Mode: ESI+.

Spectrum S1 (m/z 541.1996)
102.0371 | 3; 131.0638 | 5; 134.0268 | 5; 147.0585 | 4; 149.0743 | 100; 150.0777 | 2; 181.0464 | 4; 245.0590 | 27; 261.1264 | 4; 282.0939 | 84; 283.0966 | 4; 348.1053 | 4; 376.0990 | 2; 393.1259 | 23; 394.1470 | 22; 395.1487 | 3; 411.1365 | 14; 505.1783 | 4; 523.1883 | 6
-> Formula candidates: C28H33N2O7S+ (98% of fragment height). RT = 2.0 min

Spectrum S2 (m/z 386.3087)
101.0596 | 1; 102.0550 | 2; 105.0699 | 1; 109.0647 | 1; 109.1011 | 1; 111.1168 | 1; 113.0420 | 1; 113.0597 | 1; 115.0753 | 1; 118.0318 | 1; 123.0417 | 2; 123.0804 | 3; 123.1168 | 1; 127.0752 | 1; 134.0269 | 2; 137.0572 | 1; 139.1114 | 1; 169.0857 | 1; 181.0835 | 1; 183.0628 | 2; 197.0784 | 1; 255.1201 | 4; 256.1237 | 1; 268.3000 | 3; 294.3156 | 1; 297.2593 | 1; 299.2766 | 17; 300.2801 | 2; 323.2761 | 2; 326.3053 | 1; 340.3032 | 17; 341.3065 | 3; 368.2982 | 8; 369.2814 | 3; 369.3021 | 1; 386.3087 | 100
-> Best ion formula, uncertain: C22H44NO2S+. Estimated probability 0.69. RT = 8.0 min.
Peaks:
386.3087 = C22H44NO2S+ precursor
369.2814 = C22H41O2S+ (NH3 lost)
368.2982 = C22H42NOS+ (H2O lost)
340.3032 = C21H42NS+ (CH2O2 lost)
323.2761 = C21H39S+ (CH5NO2 lost)
299.2766 = C19H39S+ (C3H5NO2 lost)
294.3156 = C20H40N+ (C2H4O2S lost)
268.3000 = C18H38N+
134.0269 = C4H8NO2S+
127.0752 = C7H11O2+
123.1168 = C9H15+
123.0804 = C8H11O+
118.0318 = C4H8NOS+
113.0597 = C6H9O2+
113.0420 = C6H9S+
111.1168 = C8H15+
109.1011 = C8H13+
105.0699 = C8H9+
102.0550 = C4H8NO2+

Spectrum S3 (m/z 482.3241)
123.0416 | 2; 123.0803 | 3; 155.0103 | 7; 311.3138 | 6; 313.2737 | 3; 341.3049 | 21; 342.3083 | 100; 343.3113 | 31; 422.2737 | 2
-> Composition C23H49NO7P+; not identified further. RT = 7.6 min

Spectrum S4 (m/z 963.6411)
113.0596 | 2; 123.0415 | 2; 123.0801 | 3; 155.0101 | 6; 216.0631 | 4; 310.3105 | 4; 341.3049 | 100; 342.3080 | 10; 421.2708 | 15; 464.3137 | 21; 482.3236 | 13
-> Composition C46H97N2O14P2+; not identified further. A better scan would help confirm this. Estimated probability 0.93. RT = 7.6 min.
Peaks:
482.3236 = C23H49NO7P+
341.3049 = C21H41O3+
155.0101 = C3H8O5P+

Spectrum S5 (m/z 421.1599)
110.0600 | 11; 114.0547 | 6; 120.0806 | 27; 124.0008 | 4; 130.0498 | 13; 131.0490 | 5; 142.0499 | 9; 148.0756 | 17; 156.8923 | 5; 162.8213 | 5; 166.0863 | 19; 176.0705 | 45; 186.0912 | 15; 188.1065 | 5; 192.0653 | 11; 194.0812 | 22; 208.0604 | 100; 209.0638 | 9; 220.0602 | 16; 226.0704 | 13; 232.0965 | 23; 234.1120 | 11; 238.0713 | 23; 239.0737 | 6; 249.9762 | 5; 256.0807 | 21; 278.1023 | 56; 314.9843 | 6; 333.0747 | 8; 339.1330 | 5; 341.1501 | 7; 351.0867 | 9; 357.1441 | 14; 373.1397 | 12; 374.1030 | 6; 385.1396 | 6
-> Best ion formula, uncertain: C20H25N2O8+. Estimated probability 0.70. RT = 1.6 min.
Peaks:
385.1396 = C20H21N2O6+ (2 H2O lost)
373.1397 = C19H21N2O6+ (CH4O2 lost)
357.1441 = C19H21N2O5+ (CH2O2 + H2O lost)
341.1501 = C19H21N2O4+ (CH4O4 lost)
339.1330 = C19H19N2O4+ (CH6O4 lost)
278.1023 = C14H16NO5+
256.0807 = C11H14NO6+
238.0713 = C11H12NO5+
234.1120 = C13H16NO3+
232.0965 = C13H14NO3+
226.0704 = C10H12NO5+
220.0602 = C11H10NO4+
208.0604 = C10H10NO4+
194.0812 = C10H12NO3+
192.0653 = C10H10NO3+
188.1065 = C12H14NO+
186.0912 = C12H12NO+
176.0705 = C10H10NO2+
166.0863 = C9H12NO2+
148.0756 = C9H10NO+
142.0499 = C6H8NO3+
131.0490 = C9H7O+
130.0498 = C5H8NO3+
120.0806 = C8H10N+
114.0547 = C5H8NO2+
110.0600 = C6H8NO+

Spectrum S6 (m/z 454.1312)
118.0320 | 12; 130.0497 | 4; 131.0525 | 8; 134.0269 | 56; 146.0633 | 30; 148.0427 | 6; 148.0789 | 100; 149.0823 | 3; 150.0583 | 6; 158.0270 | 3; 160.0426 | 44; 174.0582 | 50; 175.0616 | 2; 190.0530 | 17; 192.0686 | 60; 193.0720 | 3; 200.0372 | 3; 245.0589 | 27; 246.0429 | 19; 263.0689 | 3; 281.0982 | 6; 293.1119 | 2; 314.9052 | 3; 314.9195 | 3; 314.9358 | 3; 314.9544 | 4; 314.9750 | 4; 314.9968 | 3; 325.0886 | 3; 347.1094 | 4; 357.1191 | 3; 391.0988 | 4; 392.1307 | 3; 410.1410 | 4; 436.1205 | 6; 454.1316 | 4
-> Formula candidates: C24H24NO6S+ (95% of fragment height). Top candidate: [M+H]+ of C24H23NO6S. Under C24H24NO6S+: assigned ions: 436.1205 C24H22NO5S+, 410.1410 C23H24NO4S+, 391.0988 C23H19O4S+, 347.1094 C22H19O2S+, 281.0982 C18H17OS+, 246.0429 C9H12NO5S+, 245.0589 C17H9O2+, 192.0686 C7H14NO3S+, 190.0530 C7H12NO3S+, 174.0582 C7H12NO2S+, 160.0426 C6H10NO2S+, 150.0583 C5H12NO2S+, 148.0789 C6H14NOS+, 148.0427 C5H10NO2S+, 146.0633 C6H12NOS+, 134.0269 C4H8NO2S+, 131.0525 C6H11OS+, 130.0497 C5H8NO3+, 118.0320 C4H8NOS+. RT = 2.1 min

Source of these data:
Source: Streptomyces sp.
MS platform: Q Exactive
This injection: medium: ISP-2 agar; time: 14 days; method: C18 reversed phase, positive mode DDA, Q Exactive; material: culture extract; extract: methanol
Study: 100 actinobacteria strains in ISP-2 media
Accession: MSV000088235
